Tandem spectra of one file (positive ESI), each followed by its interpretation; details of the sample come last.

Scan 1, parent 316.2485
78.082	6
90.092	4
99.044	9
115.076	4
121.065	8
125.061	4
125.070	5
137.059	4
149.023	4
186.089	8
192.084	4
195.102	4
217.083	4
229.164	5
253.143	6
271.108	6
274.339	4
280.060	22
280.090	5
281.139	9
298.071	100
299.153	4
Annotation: Low-mass fragments fit 99.044 C5H7O2+. No confident formula. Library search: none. Eluted at 241 s.

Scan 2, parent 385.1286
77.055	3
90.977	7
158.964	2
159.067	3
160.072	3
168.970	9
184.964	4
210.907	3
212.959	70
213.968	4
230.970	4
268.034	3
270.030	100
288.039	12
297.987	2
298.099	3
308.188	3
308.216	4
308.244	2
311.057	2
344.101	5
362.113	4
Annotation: No confident formula. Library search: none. Eluted at 261 s.

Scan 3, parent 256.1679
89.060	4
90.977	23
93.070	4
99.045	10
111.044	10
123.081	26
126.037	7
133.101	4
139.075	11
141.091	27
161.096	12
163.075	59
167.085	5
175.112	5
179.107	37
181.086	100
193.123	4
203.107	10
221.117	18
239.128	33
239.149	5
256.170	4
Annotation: Low-mass fragments fit 123.081 C8H11O+, 99.045 C5H7O2+. Candidate ion formulas, none certain: C10H27NO4P+, score 0.09. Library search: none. Eluted at 247 s.

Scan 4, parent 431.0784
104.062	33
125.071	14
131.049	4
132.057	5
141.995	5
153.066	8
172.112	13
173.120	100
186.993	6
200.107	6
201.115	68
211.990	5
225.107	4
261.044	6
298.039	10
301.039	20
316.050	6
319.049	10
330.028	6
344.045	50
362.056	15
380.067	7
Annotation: Low-mass fragments fit 172.112 C12H14N+, 153.066 C7H9N2O2+, 125.071 C6H9N2O+. No confident formula. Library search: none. Eluted at 224 s.

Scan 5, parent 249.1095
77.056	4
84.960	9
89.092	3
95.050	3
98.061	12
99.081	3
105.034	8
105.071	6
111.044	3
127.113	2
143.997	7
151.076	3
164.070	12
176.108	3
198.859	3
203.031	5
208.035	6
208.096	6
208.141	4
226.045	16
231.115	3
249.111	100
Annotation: Composition C12H18NaO4+; not identified further. This ion alone may not settle the call. Eluted at 243 s.

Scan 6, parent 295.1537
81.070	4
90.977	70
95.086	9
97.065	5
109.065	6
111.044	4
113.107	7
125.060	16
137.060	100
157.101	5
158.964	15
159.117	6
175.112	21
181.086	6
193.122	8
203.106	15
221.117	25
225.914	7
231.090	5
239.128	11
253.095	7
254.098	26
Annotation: Low-mass fragments fit 159.117 C12H15+, 125.060 C7H9O2+, 113.107 C6H13N2+, 109.065 C7H9O+, 95.086 C7H11+. No confident formula. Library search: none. Eluted at 252 s.

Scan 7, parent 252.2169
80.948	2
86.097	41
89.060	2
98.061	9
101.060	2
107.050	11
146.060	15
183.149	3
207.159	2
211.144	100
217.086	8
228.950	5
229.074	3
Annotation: No confident formula. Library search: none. Eluted at 244 s.

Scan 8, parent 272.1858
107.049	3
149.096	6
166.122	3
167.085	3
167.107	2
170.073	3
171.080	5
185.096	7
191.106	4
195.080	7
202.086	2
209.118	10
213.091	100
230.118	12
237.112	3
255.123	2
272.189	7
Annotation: Tentative composition C14H26NO4+. This spectrum alone may not be enough to confirm it. Much of the strong signal is not assigned to this ion. Eluted at 239 s.

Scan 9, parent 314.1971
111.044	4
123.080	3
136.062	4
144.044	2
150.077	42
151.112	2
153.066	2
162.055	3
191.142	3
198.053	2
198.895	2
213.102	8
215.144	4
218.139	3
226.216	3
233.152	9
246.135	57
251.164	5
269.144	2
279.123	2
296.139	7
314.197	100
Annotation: Neutral losses: C5H8 to 246.135. Low-mass fragments fit 150.077 C6H8N5+, 111.044 C6H7O2+. Candidate ion formulas, none certain: C17H24N5O+, score 0.19. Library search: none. Eluted at 225 s.

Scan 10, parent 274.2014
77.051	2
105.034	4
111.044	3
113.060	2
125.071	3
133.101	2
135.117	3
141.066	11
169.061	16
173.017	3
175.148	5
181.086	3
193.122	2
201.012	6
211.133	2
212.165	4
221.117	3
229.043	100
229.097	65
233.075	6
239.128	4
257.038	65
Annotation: Tentative composition C14H28NO4+. This spectrum alone may not be enough to confirm it. Much of the strong signal is not assigned to this ion. Eluted at 250 s.

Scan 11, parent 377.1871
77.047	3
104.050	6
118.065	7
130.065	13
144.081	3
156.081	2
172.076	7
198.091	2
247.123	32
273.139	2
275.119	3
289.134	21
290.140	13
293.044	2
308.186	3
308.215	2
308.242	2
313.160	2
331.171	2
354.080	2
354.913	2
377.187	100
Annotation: Low-mass fragments fit 156.081 C11H10N+, 144.081 C10H10N+, 130.065 C9H8N+, 118.065 C8H8N+, 104.050 C7H6N+. Candidate ion formulas, none certain: C20H26FN2O4+, score 0.40. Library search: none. Eluted at 260 s.

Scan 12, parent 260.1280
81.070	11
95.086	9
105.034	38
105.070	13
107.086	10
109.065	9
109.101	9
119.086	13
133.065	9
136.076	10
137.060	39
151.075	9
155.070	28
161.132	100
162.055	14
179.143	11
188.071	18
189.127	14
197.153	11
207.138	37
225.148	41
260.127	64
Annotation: Low-mass fragments fit 161.132 C12H17+, 136.076 C8H10NO+, 119.086 C9H11+, 109.101 C8H13+, 109.065 C7H9O+, 107.086 C8H11+, 105.070 C8H9+, 95.086 C7H11+, 81.070 C6H9+. No confident formula. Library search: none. Eluted at 249 s.

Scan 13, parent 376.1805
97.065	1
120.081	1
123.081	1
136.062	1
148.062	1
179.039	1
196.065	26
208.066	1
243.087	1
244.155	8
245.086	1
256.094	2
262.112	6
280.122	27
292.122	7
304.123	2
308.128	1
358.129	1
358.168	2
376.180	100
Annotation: No confident formula. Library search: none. Eluted at 236 s.

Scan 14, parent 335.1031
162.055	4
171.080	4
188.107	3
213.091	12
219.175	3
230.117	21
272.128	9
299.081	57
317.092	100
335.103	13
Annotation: Tentative composition C19H15N2O4+. Eluted at 269 s.
Peaks:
162.055 = C9H8NO2+
171.080 = C12H11O+
299.081 = C19H11N2O2+ (2 H2O lost)
317.092 = C19H13N2O3+ (H2O lost)
335.103 = precursor

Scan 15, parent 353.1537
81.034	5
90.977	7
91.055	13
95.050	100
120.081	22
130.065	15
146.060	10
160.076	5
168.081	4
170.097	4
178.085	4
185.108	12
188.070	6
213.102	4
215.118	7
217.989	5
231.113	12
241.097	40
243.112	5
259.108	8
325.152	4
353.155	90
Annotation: Candidate ion formulas, none certain: C17H25N2O4S+, score 0.58. If right, neutral C17H24N2O4S, [M+H]+. Under C17H25N2O4S+: assigned ions: 259.108 C14H15N2O3+, 241.097 C14H13N2O2+, 231.113 C13H15N2O2+, 215.118 C13H15N2O+, 213.102 C13H13N2O+, 188.070 C11H10NO2+, 185.108 C12H13N2+, 170.097 C12H12N+, 168.081 C12H10N+, 160.076 C10H10NO+, 146.060 C9H8NO+, 130.065 C9H8N+, 120.081 C8H10N+, 95.050 C6H7O+, 91.055 C7H7+, 81.034 C5H5O+. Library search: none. Eluted at 255 s.

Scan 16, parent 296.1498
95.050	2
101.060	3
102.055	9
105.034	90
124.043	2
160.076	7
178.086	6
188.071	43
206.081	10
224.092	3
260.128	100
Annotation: Neutral losses: 2 H2O to 260.128. Candidate ion formulas, none certain: C15H22NO5+, score 0.88. If right, neutral C15H21NO5, [M+H]+. Under C15H22NO5+: peaks explained: 260.128 C15H18NO3+, 206.081 C11H12NO3+, 178.086 C10H12NO2+, 160.076 C10H10NO+, 105.034 C7H5O+, 102.055 C4H8NO2+. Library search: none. Eluted at 245 s.

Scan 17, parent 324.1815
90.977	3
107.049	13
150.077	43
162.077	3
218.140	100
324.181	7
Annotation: Candidate ion formulas, none certain: C18H22N5O+, score 0.82. If right, neutral C18H21N5O, [M+H]+. Under C18H22N5O+: assigned ions: 218.140 C11H16N5+, 150.077 C6H8N5+, 107.049 C7H7O+. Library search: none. Eluted at 230 s.

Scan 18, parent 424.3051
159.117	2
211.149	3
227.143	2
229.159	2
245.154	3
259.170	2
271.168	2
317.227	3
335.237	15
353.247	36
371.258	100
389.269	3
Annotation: [M+NH4]+ of C24H38O5; probably 3-Dehydrocholic acid, CC(CCC(=O)O)C1CCC2C3C(O)CC4CC(=O)CCC4(C)C3CC(O)C12C or a near isomer. Eluted at 229 s.
Peaks:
335.237 = C24H31O+ (H11NO4 lost)
353.247 = C24H33O2+ (H9NO3 lost)
371.258 = C24H35O3+ (2 H2O + NH3 lost)
Structure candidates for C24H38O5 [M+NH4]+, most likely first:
0.34 3-Dehydrocholic acid, CC(CCC(=O)O)C1CCC2C3C(O)CC4CC(=O)CCC4(C)C3CC(O)C12C
0.66 other

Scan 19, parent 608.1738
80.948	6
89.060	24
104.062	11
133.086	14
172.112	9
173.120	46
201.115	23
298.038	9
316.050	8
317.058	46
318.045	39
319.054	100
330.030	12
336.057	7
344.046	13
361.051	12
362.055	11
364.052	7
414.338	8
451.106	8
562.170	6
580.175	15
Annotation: Low-mass fragments fit 172.112 C12H14N+, 133.086 C6H13O3+, 89.060 C4H9O2+. Candidate ion formulas, none certain: C26H30N3O14+, score 0.16. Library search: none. Eluted at 229 s.

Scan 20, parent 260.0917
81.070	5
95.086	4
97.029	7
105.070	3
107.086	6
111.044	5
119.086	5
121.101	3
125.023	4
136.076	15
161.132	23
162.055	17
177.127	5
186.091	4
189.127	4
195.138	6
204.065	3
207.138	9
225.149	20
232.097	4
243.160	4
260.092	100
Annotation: C14H14NO4+; most likely C14H13NO4 as [M+H]+. No structure assigned. A better scan would help confirm this. Eluted at 257 s.
Peaks:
81.070 = C6H9+
97.029 = C5H5O2+
105.070 = C8H9+
107.086 = C8H11+
111.044 = C6H7O2+
119.086 = C9H11+
125.023 = C6H5O3+
136.076 = C8H10NO+
162.055 = C9H8NO2+ (C5H6O2 lost)
186.091 = C12H12NO+ (C2H2O3 lost)
204.065 = C11H10NO3+ (C3H4O lost)
232.097 = C13H14NO3+ (CO lost)
260.092 = precursor
Structure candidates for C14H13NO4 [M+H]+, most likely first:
0.40 Albidopyrone, CC(=O)Nc1ccc(-c2cc(O)c(C)c(=O)o2)cc1
0.60 other

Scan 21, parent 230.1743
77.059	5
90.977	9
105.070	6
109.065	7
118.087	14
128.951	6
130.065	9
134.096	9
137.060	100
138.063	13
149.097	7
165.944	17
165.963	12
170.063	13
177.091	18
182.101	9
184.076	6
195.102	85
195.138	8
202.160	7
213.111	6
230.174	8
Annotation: Tentative composition C12H24NO3+. A better scan would help confirm this. Much of the strong signal is not assigned to this ion. Eluted at 234 s.

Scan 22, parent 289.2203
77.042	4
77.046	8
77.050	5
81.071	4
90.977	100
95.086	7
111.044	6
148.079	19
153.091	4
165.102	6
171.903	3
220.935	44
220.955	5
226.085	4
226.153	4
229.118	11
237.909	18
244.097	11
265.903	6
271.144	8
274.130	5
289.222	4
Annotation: No confident formula. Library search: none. Eluted at 271 s.

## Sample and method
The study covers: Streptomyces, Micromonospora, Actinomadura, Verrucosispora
Instrument: Q Exactive
Sample: method: Q Exactive, C18, positive mode; medium: medium A1; extract: ethyl acetate; strain: PTE-049; time: 7 days; material: bacterial culture crude extract
Dataset: Bacterial extracts from Spur Estremadura
